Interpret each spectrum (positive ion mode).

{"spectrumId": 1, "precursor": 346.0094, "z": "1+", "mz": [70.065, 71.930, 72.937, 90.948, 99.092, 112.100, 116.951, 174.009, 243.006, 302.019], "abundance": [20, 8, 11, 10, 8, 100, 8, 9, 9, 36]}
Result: Reads as iron adduct ion (FeC10H14N2O8+). Retention time: 0.6 min.

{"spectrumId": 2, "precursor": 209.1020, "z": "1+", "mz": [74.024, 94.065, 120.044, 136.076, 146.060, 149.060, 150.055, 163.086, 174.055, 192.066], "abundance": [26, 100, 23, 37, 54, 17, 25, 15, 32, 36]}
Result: Ion formula probably C8H17O6+. This ion alone may not settle the call. Some main peaks are unassigned, so the spectrum may be mixed. Retention time: 0.6 min.

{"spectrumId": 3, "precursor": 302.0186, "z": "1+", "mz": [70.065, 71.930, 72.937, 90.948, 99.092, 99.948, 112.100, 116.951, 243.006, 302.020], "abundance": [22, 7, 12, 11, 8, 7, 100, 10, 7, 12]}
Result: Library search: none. No confident formula. By mass alone: 99.092 C5H11N2+, 70.065 C4H8N+. Often a marker: 70.065 (proline immonium); isomers are possible. Retention time: 0.6 min.

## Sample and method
Source: Rattus norvegicus
Instrument: Q Exactive
Study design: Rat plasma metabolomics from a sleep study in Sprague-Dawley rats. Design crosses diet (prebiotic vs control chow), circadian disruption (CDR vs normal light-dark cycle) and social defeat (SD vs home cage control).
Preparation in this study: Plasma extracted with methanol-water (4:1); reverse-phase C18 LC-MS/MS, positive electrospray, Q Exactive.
Light cycle: normal light-dark
Latitude and longitude as deposited: 40.10 N, 102.50 W
Extract: methanol-water (4:1)
Treatment: prebiotic diet
Time: day 60
Material: blood plasma
Strain: Sprague-Dawley
Method: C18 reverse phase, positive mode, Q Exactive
Dataset: ONR Primary - Rat - plasma
Repository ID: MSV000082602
